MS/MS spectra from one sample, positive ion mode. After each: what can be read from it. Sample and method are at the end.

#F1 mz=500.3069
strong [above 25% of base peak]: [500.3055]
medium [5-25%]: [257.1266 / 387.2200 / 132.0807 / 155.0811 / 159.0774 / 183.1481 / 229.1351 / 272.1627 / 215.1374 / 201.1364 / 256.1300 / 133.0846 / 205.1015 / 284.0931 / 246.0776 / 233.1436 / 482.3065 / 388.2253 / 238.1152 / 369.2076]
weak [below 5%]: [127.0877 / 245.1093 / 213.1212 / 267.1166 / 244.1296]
Fragments with one fitting formula: 132.0807 C9H10N+, 127.0877 C6H11N2O+. Formula: undetermined. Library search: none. Eluted at 228 s.

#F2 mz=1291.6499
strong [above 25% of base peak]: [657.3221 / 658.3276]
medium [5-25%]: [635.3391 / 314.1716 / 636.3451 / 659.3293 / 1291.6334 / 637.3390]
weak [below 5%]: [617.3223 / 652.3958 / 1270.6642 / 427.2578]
Composition C60H92N12NaO18+; not identified further. This ion alone may not settle the call. Much of the strong signal is not assigned to this ion. Eluted at 228 s.

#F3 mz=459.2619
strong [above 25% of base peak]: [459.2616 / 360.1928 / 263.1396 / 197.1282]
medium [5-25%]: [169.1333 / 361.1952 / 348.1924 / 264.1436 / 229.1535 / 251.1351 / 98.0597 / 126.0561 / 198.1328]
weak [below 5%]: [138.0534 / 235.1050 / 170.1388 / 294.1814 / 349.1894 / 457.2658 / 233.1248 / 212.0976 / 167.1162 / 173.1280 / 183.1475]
Likely formula C24H34N4O5 ([M+H]+, ion C24H35N4O5+). Likely class: Polypeptides. This scan alone may not settle the call. Eluted at 236 s.
Ranked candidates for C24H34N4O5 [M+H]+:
  21% CC(C)C(N)C(=O)N1CCCC1C(=O)N1CCCC1C(=O)NC(Cc1ccccc1)C(=O)O (in silico)
  79% other
Peaks:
  459.2616 precursor
  360.1928 C19H26N3O4+ loss of C5H9NO
  348.1924 C18H26N3O4+ loss of C6H9NO
  294.1814 C15H24N3O3+ loss of C9H11NO2
  263.1396 C14H19N2O3+ loss of C10H16N2O2
  251.1351 C8H19N4O5+
  235.1050 C7H15N4O5+
  229.1535 C11H21N2O3+
  197.1282 C10H17N2O2+
  169.1333 C9H17N2O+
  98.0597 C5H8NO+

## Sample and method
The study covers: Pseudomonas, Stenotrophomonas, Achromobacter
Instrument: maXis
Health: cystic fibrosis lung isolate
Material: bacterial culture
Study: MicrobialIsolates CFlungs
